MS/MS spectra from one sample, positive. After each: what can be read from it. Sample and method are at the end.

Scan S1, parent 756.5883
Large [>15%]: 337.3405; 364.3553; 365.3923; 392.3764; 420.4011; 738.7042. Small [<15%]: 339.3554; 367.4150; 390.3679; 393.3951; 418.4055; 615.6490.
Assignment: The ion is C43H83NO7P+. A better scan would help confirm this. Much of the strong signal is not assigned to this ion. It comes off at 61.7 min.

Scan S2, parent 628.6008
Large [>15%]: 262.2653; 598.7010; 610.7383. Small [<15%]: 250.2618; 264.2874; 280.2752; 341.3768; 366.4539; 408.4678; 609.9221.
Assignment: The ion is C42H78NO2+. A better scan would help confirm this. Much of the strong signal is not assigned to this ion. It comes off at 62.3 min.

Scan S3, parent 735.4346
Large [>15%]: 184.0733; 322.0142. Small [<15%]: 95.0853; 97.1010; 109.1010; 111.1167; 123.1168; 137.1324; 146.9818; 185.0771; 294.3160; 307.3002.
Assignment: Fragments with one fitting formula: 109.1010 C8H13+, 97.1010 C7H13+, 95.0853 C7H11+. It comes off at 61.3 min.

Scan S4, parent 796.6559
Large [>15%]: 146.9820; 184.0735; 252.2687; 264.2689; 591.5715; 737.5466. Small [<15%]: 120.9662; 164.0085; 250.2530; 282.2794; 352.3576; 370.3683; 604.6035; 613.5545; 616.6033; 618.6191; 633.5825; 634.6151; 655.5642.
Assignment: Tentative composition C47H91NO6P+. Another ion of the same compound would help confirm this. Confidence 0.71. It comes off at 61.8 min.
Annotated peaks: 618.6191 C41H80NO2+; 616.6033 C41H78NO2+; 613.5545 C41H73O3+; 604.6035 C40H78NO2+; 591.5715 C39H75O3+; 282.2794 C18H36NO+; 264.2689 C18H34N+; 252.2687 C17H34N+; 184.0735 C5H15NO4P+

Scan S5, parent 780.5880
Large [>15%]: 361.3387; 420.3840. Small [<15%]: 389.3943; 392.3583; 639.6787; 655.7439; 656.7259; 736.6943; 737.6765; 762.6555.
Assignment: Tentative composition C45H83NO7P+. A better scan would help confirm this. Confidence 0.80. It comes off at 61.7 min.
Annotated peaks: 420.3840 C27H50NO2+

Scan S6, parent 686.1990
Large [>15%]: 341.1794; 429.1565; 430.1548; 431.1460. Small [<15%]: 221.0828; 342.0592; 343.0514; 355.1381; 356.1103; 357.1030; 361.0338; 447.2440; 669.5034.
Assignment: Reads as siloxane background ion. A better scan would help confirm this. Confidence 0.93. It comes off at 61.4 min.

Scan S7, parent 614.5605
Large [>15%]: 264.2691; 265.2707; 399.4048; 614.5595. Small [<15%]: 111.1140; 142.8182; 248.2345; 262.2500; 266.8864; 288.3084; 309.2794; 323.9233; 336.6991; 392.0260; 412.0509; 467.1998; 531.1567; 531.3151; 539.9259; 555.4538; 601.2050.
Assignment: Reads as inorganic or metal-containing ion. A better scan would help confirm this. Confidence 0.78. It comes off at 61.5 min.

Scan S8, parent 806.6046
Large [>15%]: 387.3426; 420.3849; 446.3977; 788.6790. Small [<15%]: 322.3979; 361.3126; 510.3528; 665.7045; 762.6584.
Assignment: Tentatively the lipid PE 42:4 (C47H86NO8P, [M+H-H2O]+). Confidence 0.56. It comes off at 61.7 min.
Annotated peaks: 446.3977 C29H52NO2+; 420.3849 C27H50NO2+

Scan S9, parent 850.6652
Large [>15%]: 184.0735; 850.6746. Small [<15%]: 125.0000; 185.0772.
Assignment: Ion C50H93NO7P+, likely [M+H]+ of C50H92NO7P; structure open. Confidence 0.79. It comes off at 61.5 min.
Annotated peaks: 850.6746 C50H93NO7P+ (precursor); 184.0735 C5H15NO4P+

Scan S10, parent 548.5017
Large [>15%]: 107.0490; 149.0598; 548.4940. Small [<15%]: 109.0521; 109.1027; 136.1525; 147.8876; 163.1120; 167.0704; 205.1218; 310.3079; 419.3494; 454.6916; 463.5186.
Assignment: [M+NH4]+ of C35H62O3; probably Irganox 1076, CCCCCCCCCCCCCCCCCCOC(=O)CCc1cc(C(C)(C)C)c(O)c(C(C)(C)C)c1 or a near isomer. Class: Fatty Acyls. Confidence 0.81. It comes off at 62.3 min.
Structure candidates for C35H62O3 [M+NH4]+, most likely first: Irganox 1076, CCCCCCCCCCCCCCCCCCOC(=O)CCc1cc(C(C)(C)C)c(O)c(C(C)(C)C)c1 0.81; not listed 0.19
Annotated peaks: 205.1218 C13H17O2+; 167.0704 C9H11O3+; 163.1120 C11H15O+; 149.0598 C9H9O2+; 107.0490 C7H7O+

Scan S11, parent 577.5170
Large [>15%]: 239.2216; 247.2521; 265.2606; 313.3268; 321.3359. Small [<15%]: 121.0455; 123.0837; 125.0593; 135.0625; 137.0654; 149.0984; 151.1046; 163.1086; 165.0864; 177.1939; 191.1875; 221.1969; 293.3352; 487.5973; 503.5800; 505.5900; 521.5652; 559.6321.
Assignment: The ion is C37H69O4+. A better scan would help confirm this. It comes off at 61.3 min.

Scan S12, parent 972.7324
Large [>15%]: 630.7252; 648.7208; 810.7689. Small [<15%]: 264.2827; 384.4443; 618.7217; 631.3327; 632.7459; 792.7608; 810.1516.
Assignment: The ion is C54H102NO13+. A better scan would help confirm this. It comes off at 61.7 min.

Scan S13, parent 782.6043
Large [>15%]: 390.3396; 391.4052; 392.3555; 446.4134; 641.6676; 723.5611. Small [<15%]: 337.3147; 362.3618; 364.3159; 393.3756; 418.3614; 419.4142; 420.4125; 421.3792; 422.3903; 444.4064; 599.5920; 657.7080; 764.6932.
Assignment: Tentative composition C45H85NO7P+. A better scan would help confirm this. Much of the strong signal is not assigned to this ion. It comes off at 61.8 min.

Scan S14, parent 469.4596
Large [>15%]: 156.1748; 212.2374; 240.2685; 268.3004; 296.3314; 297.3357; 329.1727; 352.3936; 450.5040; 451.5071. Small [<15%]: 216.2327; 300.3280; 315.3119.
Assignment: Tentative composition C30H61O3+. A better scan would help confirm this. It comes off at 61.4 min.

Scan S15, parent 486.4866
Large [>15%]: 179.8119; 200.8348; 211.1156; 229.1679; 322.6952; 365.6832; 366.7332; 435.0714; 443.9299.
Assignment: Tentative composition C30H64NO3+. It comes off at 61.5 min.

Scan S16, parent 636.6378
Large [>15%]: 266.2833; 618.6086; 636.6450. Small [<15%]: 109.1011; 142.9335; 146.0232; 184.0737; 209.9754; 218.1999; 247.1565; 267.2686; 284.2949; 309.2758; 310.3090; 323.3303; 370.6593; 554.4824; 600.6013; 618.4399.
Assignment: Fragments with one fitting formula: 109.1011 C8H13+. Tentative formulas, best first: C40H82N3O2+ (55% of fragment height). It comes off at 62.2 min.

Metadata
Organism or sample type: Homo sapiens
Instrument: LTQ Orbitrap Velos
Study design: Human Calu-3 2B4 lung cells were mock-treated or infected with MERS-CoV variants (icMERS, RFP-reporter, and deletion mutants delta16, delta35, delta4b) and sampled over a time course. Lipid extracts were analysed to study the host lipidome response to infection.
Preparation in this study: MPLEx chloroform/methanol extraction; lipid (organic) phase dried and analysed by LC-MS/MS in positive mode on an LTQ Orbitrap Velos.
Time: 24 hours
Material: Calu-3 2B4 cells
Method: lipidomics, positive mode
Treatment: mock infection
Dataset: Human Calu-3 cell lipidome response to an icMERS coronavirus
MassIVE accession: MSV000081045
